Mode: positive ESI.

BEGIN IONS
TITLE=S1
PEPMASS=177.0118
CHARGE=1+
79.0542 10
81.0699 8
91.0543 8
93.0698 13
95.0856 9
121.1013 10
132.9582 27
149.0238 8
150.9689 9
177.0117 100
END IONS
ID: Composition C8H5N2OS+; not identified further. Possibly formed in the source. Observed at 10 s.

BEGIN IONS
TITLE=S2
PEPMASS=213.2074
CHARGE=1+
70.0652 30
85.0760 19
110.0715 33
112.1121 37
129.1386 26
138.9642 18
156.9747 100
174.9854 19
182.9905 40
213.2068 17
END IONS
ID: Best ion formula, uncertain: C11H25N4+. The call may need more than this one scan. Observed at 20 s.

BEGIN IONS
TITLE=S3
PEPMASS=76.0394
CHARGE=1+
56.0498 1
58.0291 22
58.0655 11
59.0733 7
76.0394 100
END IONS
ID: Likely formula C2H5NO2 ([M+H]+, ion C2H6NO2+). Likely class: Carboxylic acids and derivatives. Estimated probability 0.97. Observed at 20 s.
Structure candidates for C2H5NO2 [M+H]+, most likely first: Glycine, NCC(=O)O: 45%; none of these: 55%
Annotated peaks: 58.0291 C2H4NO+ (loss of H2O); 76.0394 C2H6NO2+ (precursor)

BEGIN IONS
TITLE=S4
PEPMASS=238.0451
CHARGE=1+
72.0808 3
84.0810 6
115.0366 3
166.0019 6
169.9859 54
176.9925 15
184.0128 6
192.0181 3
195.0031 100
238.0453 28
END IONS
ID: Tentatively glycerol-3-phosphoethanolamine, NCCOP(=O)(O)OCC(O)CO (C5H14NO6P, [M+Na]+). Estimated probability 0.59. Observed at 22 s.
Structure candidates for C5H14NO6P [M+Na]+, most likely first: glycerol-3-phosphoethanolamine, NCCOP(=O)(O)OCC(O)CO: 59%; none of these: 41%
Annotated peaks: 84.0810 C5H10N+; 176.9925 C3H7NaO5P+ (loss of C2H7NO); 195.0031 C3H9NaO6P+ (loss of C2H5N); 238.0453 C5H14NNaO6P+ (precursor)

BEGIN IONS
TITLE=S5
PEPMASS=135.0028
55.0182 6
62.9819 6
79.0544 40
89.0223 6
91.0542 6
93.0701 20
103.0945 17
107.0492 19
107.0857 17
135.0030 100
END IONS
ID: Unknown. Observed at 24 s.

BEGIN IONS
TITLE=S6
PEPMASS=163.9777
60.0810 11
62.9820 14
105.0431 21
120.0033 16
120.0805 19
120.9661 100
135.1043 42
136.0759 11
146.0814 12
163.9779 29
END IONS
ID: Composition C2H7KNO3S+; not identified further. Another ion of the same compound would help confirm this. Some main peaks are unassigned, so the spectrum may be mixed. Observed at 24 s.

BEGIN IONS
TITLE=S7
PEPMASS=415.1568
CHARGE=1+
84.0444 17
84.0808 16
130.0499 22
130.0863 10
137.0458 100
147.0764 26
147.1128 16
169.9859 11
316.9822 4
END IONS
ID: Candidate ion formulas, none certain: C15H23N6O8+ (score 0.71, explains 84%). Top candidate: [M+H]+ of C15H22N6O8. Assuming C15H23N6O8+: fragments: 147.1128 C6H15N2O2+, 147.0764 C5H11N2O3+, 137.0458 C5H5N4O+, 130.0863 C6H12NO2+, 130.0499 C5H8NO3+, 84.0808 C5H10N+, 84.0444 C4H6NO+. Observed at 27 s.

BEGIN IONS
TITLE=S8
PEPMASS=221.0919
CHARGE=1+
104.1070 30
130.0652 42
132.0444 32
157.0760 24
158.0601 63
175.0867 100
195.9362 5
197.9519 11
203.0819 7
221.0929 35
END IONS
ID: Tentatively Oxindolylalanine, NC(CC1C(=O)Nc2ccccc21)C(=O)O (C11H12N2O3, [M+H]+). Estimated probability 0.62. Observed at 27 s.
Structure candidates for C11H12N2O3 [M+H]+, most likely first: Oxindolylalanine, NC(CC1C(=O)Nc2ccccc21)C(=O)O: 62%; O=C(O)C1CC2c3ccccc3NOC2N1: 4%; 2-(3-amino-2-oxo-3,4-dihydro-1H-quinolin-4-yl)acetic acid, NC1C(=O)Nc2ccccc2C1CC(=O)O: 4%; O=C(O)C1CC2(O)c3ccccc3NC2N1: 3%; none of these: 27%
Annotated peaks: 130.0652 C9H8N+ (loss of C2H5NO3); 132.0444 C8H6NO+ (loss of C3H7NO2); 157.0760 C10H9N2+ (loss of CH2O2 + H2O); 158.0601 C10H8NO+ (loss of CH5NO2); 175.0867 C10H11N2O+ (loss of CH2O2); 203.0819 C11H11N2O2+ (loss of H2O); 221.0929 C11H13N2O3+ (precursor)

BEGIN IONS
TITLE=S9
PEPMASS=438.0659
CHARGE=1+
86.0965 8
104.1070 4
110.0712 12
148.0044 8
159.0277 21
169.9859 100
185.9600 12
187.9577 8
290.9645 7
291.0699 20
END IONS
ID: By mass alone: 110.0712 C5H8N3+, 86.0965 C5H12N+. Observed at 29 s.

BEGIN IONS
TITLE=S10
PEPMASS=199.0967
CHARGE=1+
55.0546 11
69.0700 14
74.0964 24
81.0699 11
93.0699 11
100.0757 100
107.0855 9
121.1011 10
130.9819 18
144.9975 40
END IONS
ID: Best ion formula, uncertain: C10H15O4+. Some main peaks are unassigned, so the spectrum may be mixed. Observed at 30 s.

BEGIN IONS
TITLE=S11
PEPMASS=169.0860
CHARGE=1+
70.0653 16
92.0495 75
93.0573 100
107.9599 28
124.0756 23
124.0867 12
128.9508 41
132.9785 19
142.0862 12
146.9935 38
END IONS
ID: By mass alone: 124.0867 C6H10N3+, 124.0756 C7H10NO+, 92.0495 C6H6N+. Observed at 34 s.

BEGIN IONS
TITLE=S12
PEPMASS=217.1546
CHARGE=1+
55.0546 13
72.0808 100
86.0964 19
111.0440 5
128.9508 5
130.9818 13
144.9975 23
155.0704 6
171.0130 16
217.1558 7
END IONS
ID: Likely formula C10H20N2O3 ([M+H]+, ion C10H21N2O3+). Likely class: Carboxylic acids and derivatives. Estimated probability 0.81. Observed at 34 s.
Structure candidates for C10H20N2O3 [M+H]+, most likely first: Valylvaline, CC(C)C(N)C(=O)NC(C(=O)O)C(C)C: 18%; 2-(2-aminopentanoylamino)-3-methylbutanoic acid, CCCC(N)C(=O)NC(C(=O)O)C(C)C: 3%; none of these: 79%
Annotated peaks: 55.0546 C4H7+; 72.0808 C4H10N+; 86.0964 C5H12N+; 111.0440 C6H7O2+; 217.1558 C10H21N2O3+ (precursor)

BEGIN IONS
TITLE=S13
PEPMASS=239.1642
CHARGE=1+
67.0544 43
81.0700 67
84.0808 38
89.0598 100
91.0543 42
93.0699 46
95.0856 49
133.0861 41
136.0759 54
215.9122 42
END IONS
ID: By mass alone: 133.0861 C6H13O3+, 95.0856 C7H11+, 93.0699 C7H9+, 91.0543 C7H7+, 89.0598 C4H9O2+, 81.0700 C6H9+, 67.0544 C5H7+. Often a marker: 133.0861 (polyethylene glycol unit), 91.0543 (benzyl or tropylium), 89.0598 (polyethylene glycol unit); isomers are possible. Observed at 35 s.

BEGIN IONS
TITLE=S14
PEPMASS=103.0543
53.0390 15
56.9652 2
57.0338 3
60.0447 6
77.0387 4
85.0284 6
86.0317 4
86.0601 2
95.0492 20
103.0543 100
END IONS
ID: Composition C8H7+; not identified further. Observed at 35 s.

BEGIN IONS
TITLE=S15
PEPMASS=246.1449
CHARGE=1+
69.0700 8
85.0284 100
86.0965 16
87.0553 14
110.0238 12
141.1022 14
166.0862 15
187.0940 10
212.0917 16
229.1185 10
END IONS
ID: Likely formula C10H19N3O4 ([M+H]+, ion C10H20N3O4+). This scan alone may not settle the call. Estimated probability 0.81. Observed at 41 s.
Annotated peaks: 69.0700 C5H9+; 85.0284 C4H5O2+; 86.0965 C5H12N+; 87.0553 C3H7N2O+; 110.0238 C5H4NO2+; 141.1022 C7H13N2O+; 166.0862 C9H12NO2+ (loss of CH8N2O2); 229.1185 C10H17N2O4+ (loss of NH3)

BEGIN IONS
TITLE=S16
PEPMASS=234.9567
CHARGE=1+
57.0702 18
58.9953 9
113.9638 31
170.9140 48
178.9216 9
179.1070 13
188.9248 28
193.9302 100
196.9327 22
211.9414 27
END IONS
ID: Reads as inorganic or metal-containing ion. This scan alone may not settle the call. Estimated probability 0.78. Observed at 43 s.

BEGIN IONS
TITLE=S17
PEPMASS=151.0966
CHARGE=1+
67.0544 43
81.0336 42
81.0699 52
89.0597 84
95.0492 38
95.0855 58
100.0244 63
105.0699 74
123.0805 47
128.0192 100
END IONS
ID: Composition C6H15O4+; not identified further. Some main peaks are unassigned, so the spectrum may be mixed. Observed at 44 s.

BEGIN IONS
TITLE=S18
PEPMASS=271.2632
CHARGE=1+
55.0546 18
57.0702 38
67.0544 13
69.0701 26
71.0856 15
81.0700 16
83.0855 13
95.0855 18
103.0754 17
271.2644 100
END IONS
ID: By mass alone: 103.0754 C5H11O2+, 83.0855 C6H11+, 71.0856 C5H11+, 69.0701 C5H9+, 67.0544 C5H7+, 57.0702 C4H9+, 55.0546 C4H7+. Observed at 49 s.

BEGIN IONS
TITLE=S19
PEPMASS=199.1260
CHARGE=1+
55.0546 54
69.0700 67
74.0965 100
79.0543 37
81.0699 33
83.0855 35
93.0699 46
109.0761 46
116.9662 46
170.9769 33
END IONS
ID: By mass alone: 109.0761 C6H9N2+, 93.0699 C7H9+, 83.0855 C6H11+, 81.0699 C6H9+, 79.0543 C6H7+, 74.0965 C4H12N+, 69.0700 C5H9+, 55.0546 C4H7+. Candidate ion formulas, none certain: C10H19N2S+ (score 0.37, explains 73%). Observed at 63 s.

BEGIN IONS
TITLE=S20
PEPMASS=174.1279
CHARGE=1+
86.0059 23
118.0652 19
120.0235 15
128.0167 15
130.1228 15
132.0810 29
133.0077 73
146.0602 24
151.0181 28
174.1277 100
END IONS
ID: Best ion formula, uncertain: C12H16N+. Some main peaks are unassigned, so the spectrum may be mixed. Observed at 78 s.

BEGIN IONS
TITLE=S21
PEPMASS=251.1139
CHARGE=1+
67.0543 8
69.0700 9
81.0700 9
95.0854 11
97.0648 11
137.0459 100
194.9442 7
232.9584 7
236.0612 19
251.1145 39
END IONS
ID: Likely formula C11H14N4O3 ([M+H]+, ion C11H15N4O3+). Estimated probability 0.71. Observed at 86 s.
Annotated peaks: 67.0543 C5H7+; 69.0700 C5H9+; 81.0700 C6H9+; 95.0854 C7H11+; 97.0648 C6H9O+; 137.0459 C5H5N4O+; 251.1145 C11H15N4O3+ (precursor)

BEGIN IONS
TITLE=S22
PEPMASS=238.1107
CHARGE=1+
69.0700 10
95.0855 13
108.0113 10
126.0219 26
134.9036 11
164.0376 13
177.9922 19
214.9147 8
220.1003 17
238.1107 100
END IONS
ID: Best ion formula, uncertain: C9H20NO4S+. The call may need more than this one scan. Estimated probability 0.81. Observed at 90 s.
Annotated peaks: 69.0700 C5H9+; 95.0855 C7H11+; 108.0113 C2H6NO2S+; 126.0219 C2H8NO3S+; 164.0376 C5H10NO3S+ (loss of C4H10O); 220.1003 C9H18NO3S+ (loss of H2O); 238.1107 C9H20NO4S+ (precursor)

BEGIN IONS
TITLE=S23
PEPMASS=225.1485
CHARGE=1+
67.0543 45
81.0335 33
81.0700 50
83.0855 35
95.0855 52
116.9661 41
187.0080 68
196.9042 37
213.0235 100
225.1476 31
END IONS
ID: Likely formula C13H20O3 ([M+H]+, ion C13H21O3+). Estimated probability 0.93. Observed at 100 s.
Annotated peaks: 67.0543 C5H7+; 81.0335 C5H5O+; 81.0700 C6H9+; 83.0855 C6H11+; 95.0855 C7H11+; 225.1476 C13H21O3+ (precursor)

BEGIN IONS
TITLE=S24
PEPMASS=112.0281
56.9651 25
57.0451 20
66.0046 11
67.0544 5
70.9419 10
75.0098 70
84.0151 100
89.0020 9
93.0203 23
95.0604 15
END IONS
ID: No annotation. Observed at 106 s.

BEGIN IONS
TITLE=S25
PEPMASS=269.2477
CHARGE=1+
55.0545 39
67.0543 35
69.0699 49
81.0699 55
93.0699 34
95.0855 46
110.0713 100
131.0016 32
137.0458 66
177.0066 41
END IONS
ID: By mass alone: 95.0855 C7H11+, 81.0699 C6H9+, 69.0699 C5H9+, 67.0543 C5H7+, 55.0545 C4H7+. Observed at 119 s.

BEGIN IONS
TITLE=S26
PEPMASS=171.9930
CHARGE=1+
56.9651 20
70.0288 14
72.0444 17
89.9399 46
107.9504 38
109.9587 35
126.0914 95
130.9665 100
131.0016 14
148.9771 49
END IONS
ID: Likely iron adduct ion: FeC4H8N2O2+. Estimated probability 0.90. Observed at 120 s.

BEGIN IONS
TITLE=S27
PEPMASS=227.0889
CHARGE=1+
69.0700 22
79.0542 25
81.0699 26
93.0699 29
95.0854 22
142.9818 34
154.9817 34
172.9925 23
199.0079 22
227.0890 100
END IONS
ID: By mass alone: 95.0854 C7H11+, 81.0699 C6H9+, 69.0700 C5H9+. Observed at 122 s.

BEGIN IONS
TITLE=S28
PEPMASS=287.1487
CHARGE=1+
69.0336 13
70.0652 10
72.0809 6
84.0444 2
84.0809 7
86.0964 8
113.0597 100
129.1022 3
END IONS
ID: By mass alone: 113.0597 C6H9O2+, 86.0964 C5H12N+, 84.0809 C5H10N+, 72.0809 C4H10N+, 70.0652 C4H8N+, 69.0336 C4H5O+. Observed at 122 s.

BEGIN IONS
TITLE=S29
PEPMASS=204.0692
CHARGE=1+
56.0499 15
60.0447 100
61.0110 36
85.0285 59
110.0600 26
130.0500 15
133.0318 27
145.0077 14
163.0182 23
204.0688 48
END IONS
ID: Likely formula C8H13NO3S ([M+H]+, ion C8H14NO3S+). Estimated probability 0.79. Observed at 123 s.
Annotated peaks: 56.0499 C3H6N+; 60.0447 C2H6NO+; 61.0110 C2H5S+; 85.0285 C4H5O2+; 110.0600 C6H8NO+ (loss of C2H6O2S); 130.0500 C5H8NO3+ (loss of C3H6S); 133.0318 C5H9O2S+ (loss of C3H5NO); 204.0688 C8H14NO3S+ (precursor)

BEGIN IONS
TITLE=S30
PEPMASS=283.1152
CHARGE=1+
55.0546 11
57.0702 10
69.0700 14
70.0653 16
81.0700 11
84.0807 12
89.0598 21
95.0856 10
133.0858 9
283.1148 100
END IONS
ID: By mass alone: 133.0858 C6H13O3+, 95.0856 C7H11+, 89.0598 C4H9O2+, 84.0807 C5H10N+, 81.0700 C6H9+, 70.0653 C4H8N+, 69.0700 C5H9+, 57.0702 C4H9+, 55.0546 C4H7+. Often a marker: 133.0858 (polyethylene glycol unit), 89.0598 (polyethylene glycol unit), 84.0807 (lysine or pipecolate immonium); isomers are possible. Observed at 123 s.

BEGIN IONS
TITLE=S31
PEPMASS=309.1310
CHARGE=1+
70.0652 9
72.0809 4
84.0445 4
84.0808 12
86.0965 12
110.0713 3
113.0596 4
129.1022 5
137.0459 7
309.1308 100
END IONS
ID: By mass alone: 137.0459 C5H5N4O+, 129.1022 C6H13N2O+, 113.0596 C6H9O2+, 110.0713 C5H8N3+, 86.0965 C5H12N+, 84.0808 C5H10N+, 84.0445 C4H6NO+, 72.0809 C4H10N+, 70.0652 C4H8N+. Often a marker: 110.0713 (histidine immonium), 86.0965 (leucine or isoleucine immonium), 84.0808 (lysine or pipecolate immonium); isomers are possible. Candidate ion formulas, none certain: C12H17N6O4+ (score 0.14, explains 96%). Observed at 128 s.

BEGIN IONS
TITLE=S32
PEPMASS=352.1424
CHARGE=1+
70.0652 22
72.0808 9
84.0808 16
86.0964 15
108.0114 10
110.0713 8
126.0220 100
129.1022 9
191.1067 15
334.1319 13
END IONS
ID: Neutral losses: H2O to 334.1319. By mass alone: 129.1022 C6H13N2O+, 110.0713 C5H8N3+, 86.0964 C5H12N+, 84.0808 C5H10N+, 72.0808 C4H10N+, 70.0652 C4H8N+. Often a marker: 86.0964 (leucine or isoleucine immonium), 84.0808 (lysine or pipecolate immonium), 70.0652 (proline immonium); isomers are possible. Observed at 129 s.

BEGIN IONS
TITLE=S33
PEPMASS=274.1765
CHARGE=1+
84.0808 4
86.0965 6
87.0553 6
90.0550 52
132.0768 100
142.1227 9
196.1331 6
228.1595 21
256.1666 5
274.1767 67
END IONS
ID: Candidate ion formulas, none certain: C12H24N3O4+ (score 0.82, explains 96%). Top candidate: [M+H]+ of C12H23N3O4. Assuming C12H24N3O4+: assigned ions: 196.1331 C11H18NO2+, 142.1227 C8H16NO+, 132.0768 C4H10N3O2+, 90.0550 C3H8NO2+, 87.0553 C3H7N2O+, 86.0965 C5H12N+, 84.0808 C5H10N+. Observed at 131 s.

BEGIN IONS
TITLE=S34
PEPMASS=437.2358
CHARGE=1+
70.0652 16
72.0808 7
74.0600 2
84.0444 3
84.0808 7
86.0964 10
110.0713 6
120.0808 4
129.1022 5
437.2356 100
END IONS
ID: By mass alone: 129.1022 C6H13N2O+, 120.0808 C8H10N+, 110.0713 C5H8N3+, 86.0964 C5H12N+, 84.0808 C5H10N+, 84.0444 C4H6NO+, 74.0600 C3H8NO+, 72.0808 C4H10N+, 70.0652 C4H8N+. Often a marker: 120.0808 (phenylalanine immonium), 110.0713 (histidine immonium), 86.0964 (leucine or isoleucine immonium); isomers are possible. Observed at 135 s.

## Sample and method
Species: Mus musculus
Acquired on: Q Exactive
Preparation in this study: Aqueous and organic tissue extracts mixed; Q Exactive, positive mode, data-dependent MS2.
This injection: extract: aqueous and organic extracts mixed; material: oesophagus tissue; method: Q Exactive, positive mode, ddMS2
Title: Mice GIMap Oesophagus Positive
